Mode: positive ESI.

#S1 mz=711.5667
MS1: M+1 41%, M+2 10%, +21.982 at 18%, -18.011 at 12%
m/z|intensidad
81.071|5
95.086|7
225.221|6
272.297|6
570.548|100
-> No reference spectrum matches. No formula scored well. Fragments with one fitting formula: 95.086 C7H11+, 81.071 C6H9+. tR 548 s. CE 25.

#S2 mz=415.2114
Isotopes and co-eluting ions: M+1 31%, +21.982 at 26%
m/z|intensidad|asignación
97.480|7|
119.086|100|C9H11+
-> The ion is C24H31O6+. Confidence 0.92. tR 544 s. CE 25.
Possible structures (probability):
  Schizandrin, COc1cc2c(c(OC)c1OC)-c1c(cc(OC)c(OC)c1OC)CC(C)(O)C(C)C2 as [M+H-H2O]+, p=0.30
  Dimethyldibenzylidene sorbitol, Cc1ccc(C2OC3COC(c4ccc(C)c(C)c4)OC3C(C(O)CO)O2)cc1C as [M+H]+, p=0.08
  CCc1ccc(C2OC3COC(c4ccc(CC)cc4)OC3C(C(O)CO)O2)cc1 as [M+H]+, p=0.05
  none of these, p=0.57

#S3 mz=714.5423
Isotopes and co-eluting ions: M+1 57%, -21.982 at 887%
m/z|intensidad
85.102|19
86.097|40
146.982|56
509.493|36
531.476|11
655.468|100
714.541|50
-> The ion is C38H78NNaO7P+. tR 538 s. CE 25.

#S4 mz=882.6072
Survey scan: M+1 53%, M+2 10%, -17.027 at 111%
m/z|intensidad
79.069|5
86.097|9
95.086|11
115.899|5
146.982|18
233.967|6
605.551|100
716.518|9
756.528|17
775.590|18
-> Tentative composition C45H89NO13P+. tR 549 s. CE 25.

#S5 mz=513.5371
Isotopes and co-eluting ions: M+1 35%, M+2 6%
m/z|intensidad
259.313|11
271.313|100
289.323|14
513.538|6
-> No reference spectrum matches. Candidate ion formulas, none certain: C32H69N2O2+ (58% of fragment height). tR 537 s. CE 25.

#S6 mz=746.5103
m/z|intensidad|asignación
120.966|6|
164.008|11|C2H8NNaO4P+
184.074|100|
605.492|6|C39H66NaO3+
703.468|13|
746.500|7|
-> Tentative composition C41H74NNaO7P+. Class: Glycerophospholipids. Confidence 0.72. The spectrum may be mixed. tR 552 s. CE 25.

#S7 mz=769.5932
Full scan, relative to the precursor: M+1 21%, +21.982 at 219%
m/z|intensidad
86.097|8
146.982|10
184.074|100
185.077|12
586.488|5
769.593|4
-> Likely the lipid PC O-36:4 (C44H82NO7P, [M+H]+). The selected precursor is its M+1 isotope peak. Confidence 0.89. tR 544 s. CE 25.

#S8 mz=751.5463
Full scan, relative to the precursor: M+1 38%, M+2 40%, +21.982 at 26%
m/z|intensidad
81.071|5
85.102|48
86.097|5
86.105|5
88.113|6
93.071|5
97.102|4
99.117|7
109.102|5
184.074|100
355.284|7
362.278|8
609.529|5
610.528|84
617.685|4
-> The ion is C43H77NO7P+. Class: Glycerophospholipids. The selected precursor is its M+1 isotope peak. Confidence 0.97. tR 547 s. CE 25.

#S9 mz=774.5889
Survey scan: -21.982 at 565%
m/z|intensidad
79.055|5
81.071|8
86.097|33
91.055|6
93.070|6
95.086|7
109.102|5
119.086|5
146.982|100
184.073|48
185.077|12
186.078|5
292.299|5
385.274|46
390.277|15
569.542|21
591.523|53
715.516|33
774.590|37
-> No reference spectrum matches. No formula scored well. Fragments with one fitting formula: 95.086 C7H11+, 93.070 C7H9+, 91.055 C7H7+, 86.097 C5H12N+, 81.071 C6H9+, 79.055 C6H7+. tR 537 s. CE 25.

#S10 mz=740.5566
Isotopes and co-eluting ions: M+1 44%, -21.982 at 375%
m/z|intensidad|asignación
85.102|19|C6H13+
86.097|32|C5H12N+
146.982|53|C2H5NaO4P+
184.074|5|
535.509|30|C33H68NaO3+
557.491|20|
681.483|100|
740.558|48|precursor
-> Tentative composition C40H80NNaO7P+. Class: Glycerophospholipids. Confidence 0.85. tR 550 s. CE 25.

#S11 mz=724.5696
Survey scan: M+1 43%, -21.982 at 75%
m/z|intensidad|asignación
181.147|1|
361.275|2|C23H37O3+
724.570|100|precursor
-> Tentatively the lipid HexCer 34:0;O2 (C40H79NO8, [M+Na]+). Another ion of the same compound would help confirm this. Confidence 0.64. tR 539 s. CE 25.

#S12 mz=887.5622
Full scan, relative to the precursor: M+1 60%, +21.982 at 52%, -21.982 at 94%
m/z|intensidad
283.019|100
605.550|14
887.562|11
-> The ion is C45H85NaO13P+. tR 550 s. CE 25.

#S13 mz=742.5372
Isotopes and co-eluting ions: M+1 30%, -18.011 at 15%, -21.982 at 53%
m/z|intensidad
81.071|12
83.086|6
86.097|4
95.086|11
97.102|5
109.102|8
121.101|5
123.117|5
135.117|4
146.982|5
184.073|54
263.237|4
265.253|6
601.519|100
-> The ion is C41H77NO8P+. tR 536 s. CE 25.

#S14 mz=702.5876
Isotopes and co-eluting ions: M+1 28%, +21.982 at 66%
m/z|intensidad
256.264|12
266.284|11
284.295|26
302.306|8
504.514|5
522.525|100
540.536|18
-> The ion is C40H80NO8+. tR 536 s. CE 25.

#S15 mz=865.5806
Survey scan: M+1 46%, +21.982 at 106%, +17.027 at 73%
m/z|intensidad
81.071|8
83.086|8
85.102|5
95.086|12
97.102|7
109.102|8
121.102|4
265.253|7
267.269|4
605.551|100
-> The ion is C45H86O13P+. tR 550 s. CE 25.

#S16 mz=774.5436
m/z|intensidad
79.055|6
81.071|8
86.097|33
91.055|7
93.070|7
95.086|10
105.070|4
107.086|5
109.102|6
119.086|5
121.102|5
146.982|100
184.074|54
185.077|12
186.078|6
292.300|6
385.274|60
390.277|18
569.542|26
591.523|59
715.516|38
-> The ion is C45H77NO7P+. The spectrum may be mixed. tR 538 s. CE 25.

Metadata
Source: Homo sapiens
Instrument: Thermo Q Exactive Orbitrap
This injection: blank or medium control
Strain: RCC4
Material: renal cancer cells
Extract: methanol-chloroform lipid extraction
Method: positive ion mode
Genotype: control shRNA (shNC)
Medium: DMEM with 10% fetal bovine serum
Data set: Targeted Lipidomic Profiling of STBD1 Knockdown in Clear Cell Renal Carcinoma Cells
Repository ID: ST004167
